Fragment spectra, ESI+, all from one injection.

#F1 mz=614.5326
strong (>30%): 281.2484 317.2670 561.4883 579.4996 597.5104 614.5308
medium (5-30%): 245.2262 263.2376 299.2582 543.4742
Ion C36H72NO6+, likely [M+NH4]+ of C36H68O6; structure open. Estimated probability 0.89. tR 158 s.
Peaks:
  614.5308 C36H72NO6+ (precursor)
  597.5104 C36H69O6+
  579.4996 C36H67O5+
  561.4883 C36H65O4+
  299.2582 C18H35O3+
  281.2484 C18H33O2+
  263.2376 C18H31O+
  245.2262 C18H29+

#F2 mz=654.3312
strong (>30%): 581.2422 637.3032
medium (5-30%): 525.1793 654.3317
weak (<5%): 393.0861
[M+NH4]+ of C33H50O8P2; best candidate, uncertain: CC(C)(C)c1ccc(OP2(=O)OCC3(CO2)COP(=O)(Oc2ccc(C(C)(C)C)cc2C(C)(C)C)OC3)c(C(C)(C)C)c1. Estimated probability 0.63. tR 153 s.
Peaks:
  654.3317 C33H54NO8P2+ (precursor)
  637.3032 C33H51O8P2+
  581.2422 C29H43O8P2+
  525.1793 C25H35O8P2+
Candidates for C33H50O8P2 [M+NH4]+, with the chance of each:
  CC(C)(C)c1ccc(OP2(=O)OCC3(CO2)COP(=O)(Oc2ccc(C(C)(C)C)cc2C(C)(C)C)OC3)c(C(C)(C)C)c1 (0.63)
  none of these (0.37)

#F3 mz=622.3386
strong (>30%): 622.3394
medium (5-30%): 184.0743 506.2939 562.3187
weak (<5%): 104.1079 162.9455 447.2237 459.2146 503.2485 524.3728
Losses from the precursor: C2H4O2 to 562.3187. Low-mass fragments fit 104.1079 C5H14NO+. Possible markers: 104.1079 (choline). tR 140 s.

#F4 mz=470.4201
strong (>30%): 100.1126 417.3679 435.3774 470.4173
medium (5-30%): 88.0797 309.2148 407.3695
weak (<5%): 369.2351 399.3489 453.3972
Low-mass fragments fit 100.1126 C6H14N+. tR 155 s.

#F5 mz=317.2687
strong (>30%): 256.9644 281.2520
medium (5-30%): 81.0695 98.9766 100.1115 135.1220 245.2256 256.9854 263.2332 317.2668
Tentative composition C18H37O4+. tR 170 s.

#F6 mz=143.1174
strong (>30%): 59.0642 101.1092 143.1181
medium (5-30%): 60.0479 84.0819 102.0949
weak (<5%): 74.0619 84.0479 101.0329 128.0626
Tentative composition C7H15N2O+. Another ion of the same compound would help confirm this. tR 165 s.

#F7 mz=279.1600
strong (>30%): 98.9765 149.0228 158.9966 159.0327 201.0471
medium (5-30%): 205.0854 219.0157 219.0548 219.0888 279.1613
Probably not a sample metabolite as such: calcium adduct ion, CaC10H27N2O4+. Estimated probability 0.73. tR 139 s.

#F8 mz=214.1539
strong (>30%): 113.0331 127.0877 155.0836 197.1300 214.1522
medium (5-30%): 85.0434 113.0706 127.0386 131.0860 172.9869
Low-mass fragments fit 113.0706 C5H9N2O+. tR 173 s.

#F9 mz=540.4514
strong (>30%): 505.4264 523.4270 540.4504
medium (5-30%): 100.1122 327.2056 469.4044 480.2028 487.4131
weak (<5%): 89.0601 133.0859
Losses from the precursor: NH3 to 523.4270. Low-mass fragments fit 100.1122 C6H14N+, 89.0601 C4H9O2+. tR 150 s.

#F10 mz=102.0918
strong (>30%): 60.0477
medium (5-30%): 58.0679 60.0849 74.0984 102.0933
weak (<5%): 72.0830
Tentative composition C5H12NO+. tR 172 s.

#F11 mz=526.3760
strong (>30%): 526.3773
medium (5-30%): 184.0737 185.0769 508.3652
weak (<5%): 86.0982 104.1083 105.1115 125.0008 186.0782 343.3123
Tentative composition C26H55NO7P+. What was isolated is the M+2 isotope of that ion. tR 142 s.

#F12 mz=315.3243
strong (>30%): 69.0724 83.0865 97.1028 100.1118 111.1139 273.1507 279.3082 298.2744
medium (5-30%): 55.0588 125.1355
Tentative composition C20H43O2+. A better scan would help confirm this. Some main peaks are unassigned, so the spectrum may be mixed. tR 154 s.

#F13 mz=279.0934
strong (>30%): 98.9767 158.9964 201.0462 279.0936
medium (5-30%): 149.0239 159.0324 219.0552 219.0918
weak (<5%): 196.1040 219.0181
Composition C18H16OP+; not identified further. Some main peaks are unassigned, so the spectrum may be mixed. tR 167 s.

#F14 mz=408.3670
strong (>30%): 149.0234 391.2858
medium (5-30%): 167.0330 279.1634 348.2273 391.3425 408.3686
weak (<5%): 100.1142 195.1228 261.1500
Tentative composition C22H50NO5+. Another ion of the same compound would help confirm this. tR 157 s.

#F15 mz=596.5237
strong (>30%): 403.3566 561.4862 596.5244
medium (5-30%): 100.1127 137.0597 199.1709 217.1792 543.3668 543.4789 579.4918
Candidate ion formulas, none certain: C36H70NO5+, score 0.60. Assuming C36H70NO5+: peaks explained: 561.4862 C36H65O4+, 543.4789 C36H63O3+, 217.1792 C12H25O3+, 137.0597 C8H9O2+. Losses from the precursor: H2O + NH3 to 561.4862. tR 164 s.

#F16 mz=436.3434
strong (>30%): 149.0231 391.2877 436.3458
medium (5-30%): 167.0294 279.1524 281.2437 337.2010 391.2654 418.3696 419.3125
Composition C26H46NO4+; not identified further. A better scan would help confirm this. tR 139 s.

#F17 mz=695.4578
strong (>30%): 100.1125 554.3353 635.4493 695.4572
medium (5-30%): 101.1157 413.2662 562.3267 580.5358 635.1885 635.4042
Low-mass fragments fit 100.1125 C6H14N+. tR 146 s.

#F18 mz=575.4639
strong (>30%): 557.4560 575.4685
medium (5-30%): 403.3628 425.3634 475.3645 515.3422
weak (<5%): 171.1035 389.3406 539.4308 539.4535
Tentative composition C36H63O5+. A better scan would help confirm this. Estimated probability 0.86. tR 158 s.
Peaks:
  575.4685 C36H63O5+ (precursor)
  557.4560 C36H61O4+
  425.3634 C26H49O4+
  389.3406 C26H45O2+

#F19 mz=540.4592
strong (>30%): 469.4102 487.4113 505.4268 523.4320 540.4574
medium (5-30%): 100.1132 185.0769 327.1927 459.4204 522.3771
Tentative composition C32H62NO5+. A better scan would help confirm this. tR 164 s.

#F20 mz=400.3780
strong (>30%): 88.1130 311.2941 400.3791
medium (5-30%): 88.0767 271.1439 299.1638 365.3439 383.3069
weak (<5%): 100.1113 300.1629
Tentative composition C24H50NO3+. A better scan would help confirm this. Estimated probability 0.73. tR 165 s.
Peaks:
  400.3791 C24H50NO3+ (precursor)
  365.3439 C24H45O2+
  311.2941 C20H39O2+
  100.1113 C6H14N+
  88.1130 C5H14N+
  88.0767 C4H10NO+
Candidates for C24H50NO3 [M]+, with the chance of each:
  2-hydroxyethyl-dimethyl-(2-octadecanoyloxyethyl)azanium, CCCCCCCCCCCCCCCCCC(=O)OCC[N+](C)(C)CCO (0.18)
  none of these (0.82)

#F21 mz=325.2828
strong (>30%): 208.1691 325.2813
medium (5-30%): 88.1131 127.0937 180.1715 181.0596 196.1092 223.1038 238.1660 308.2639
Low-mass fragments fit 88.1131 C5H14N+. tR 163 s.

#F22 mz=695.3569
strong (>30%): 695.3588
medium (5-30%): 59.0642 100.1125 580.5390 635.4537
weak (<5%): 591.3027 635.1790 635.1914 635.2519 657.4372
Tentative composition C35H57N2O8P2+. Another ion of the same compound would help confirm this. tR 159 s.

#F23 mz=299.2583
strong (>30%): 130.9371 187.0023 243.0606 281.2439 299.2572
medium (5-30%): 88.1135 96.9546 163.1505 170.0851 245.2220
Tentative composition C18H35O3+. A better scan would help confirm this. Some main peaks are unassigned, so the spectrum may be mixed. tR 170 s.

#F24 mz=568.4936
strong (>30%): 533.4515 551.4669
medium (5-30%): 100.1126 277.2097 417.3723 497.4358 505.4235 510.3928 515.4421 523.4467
Composition C34H66NO5+; not identified further. A better scan would help confirm this. tR 166 s.

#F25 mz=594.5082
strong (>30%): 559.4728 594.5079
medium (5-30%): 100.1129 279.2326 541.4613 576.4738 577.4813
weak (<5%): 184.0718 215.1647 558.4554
Tentative composition C36H68NO5+. A better scan would help confirm this. Estimated probability 0.89. tR 138 s.
Peaks:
  594.5079 C36H68NO5+ (precursor)
  577.4813 C36H65O5+
  576.4738 C36H64O5+•
  559.4728 C36H63O4+
  541.4613 C36H61O3+
  279.2326 C18H31O2+
  215.1647 C12H23O3+

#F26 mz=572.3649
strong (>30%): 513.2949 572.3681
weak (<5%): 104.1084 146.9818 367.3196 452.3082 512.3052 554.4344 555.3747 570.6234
Tentative composition C28H56NNaO7P+. Another ion of the same compound would help confirm this. Estimated probability 0.60. tR 148 s.
Peaks:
  572.3681 C28H56NNaO7P+ (precursor)
  513.2949 C25H47NaO7P+
  146.9818 C2H5NaO4P+

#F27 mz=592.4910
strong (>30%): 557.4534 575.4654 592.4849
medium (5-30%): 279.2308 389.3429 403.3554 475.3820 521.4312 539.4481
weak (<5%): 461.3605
Ion C36H66NO5+, likely [M+NH4]+ of C36H62O5; structure open. Estimated probability 0.93. tR 156 s.
Peaks:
  575.4654 C36H63O5+
  539.4481 C36H59O3+
  403.3554 C27H47O2+
  389.3429 C26H45O2+
  279.2308 C18H31O2+

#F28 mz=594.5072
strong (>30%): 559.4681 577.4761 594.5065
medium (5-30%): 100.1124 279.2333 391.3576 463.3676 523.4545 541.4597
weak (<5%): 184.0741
Tentative composition C36H68NO5+. Another ion of the same compound would help confirm this. tR 166 s.

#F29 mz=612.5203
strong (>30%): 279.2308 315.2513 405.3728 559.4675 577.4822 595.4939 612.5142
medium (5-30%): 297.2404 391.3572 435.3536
Ion C36H70NO6+, likely [M+NH4]+ of C36H66O6; structure open. Estimated probability 0.84. tR 166 s.
Peaks:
  612.5142 C36H70NO6+ (precursor)
  595.4939 C36H67O6+
  577.4822 C36H65O5+
  405.3728 C27H49O2+
  391.3572 C26H47O2+
  279.2308 C18H31O2+

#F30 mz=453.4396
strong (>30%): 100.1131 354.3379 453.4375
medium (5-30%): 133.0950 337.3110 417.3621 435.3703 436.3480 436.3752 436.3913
Low-mass fragments fit 100.1131 C6H14N+. tR 158 s.

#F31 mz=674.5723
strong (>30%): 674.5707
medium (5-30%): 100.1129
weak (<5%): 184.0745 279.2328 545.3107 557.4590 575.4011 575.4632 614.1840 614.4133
Tentative composition C42H76NO5+. A better scan would help confirm this. Estimated probability 0.75. tR 156 s.
Peaks:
  674.5707 C42H76NO5+ (precursor)
  557.4590 C36H61O4+
  279.2328 C18H31O2+
  100.1129 C6H14N+

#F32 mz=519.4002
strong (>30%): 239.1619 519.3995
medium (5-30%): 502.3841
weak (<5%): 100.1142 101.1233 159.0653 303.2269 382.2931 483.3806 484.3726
Candidate ion formulas, none certain: C27H55N2O7+, score 0.15. Losses from the precursor: 2 H2O to 483.3806. tR 163 s.

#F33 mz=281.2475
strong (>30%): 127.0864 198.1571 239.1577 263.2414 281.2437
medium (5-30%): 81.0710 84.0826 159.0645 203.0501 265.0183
Not annotated. tR 173 s.

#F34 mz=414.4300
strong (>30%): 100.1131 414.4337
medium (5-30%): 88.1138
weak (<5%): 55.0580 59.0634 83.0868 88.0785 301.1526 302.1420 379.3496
Candidate ion formulas, none certain: C26H56NO2+, score 0.09. Low-mass fragments fit 100.1131 C6H14N+. tR 155 s.

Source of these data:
Run type: pooled QC
Method: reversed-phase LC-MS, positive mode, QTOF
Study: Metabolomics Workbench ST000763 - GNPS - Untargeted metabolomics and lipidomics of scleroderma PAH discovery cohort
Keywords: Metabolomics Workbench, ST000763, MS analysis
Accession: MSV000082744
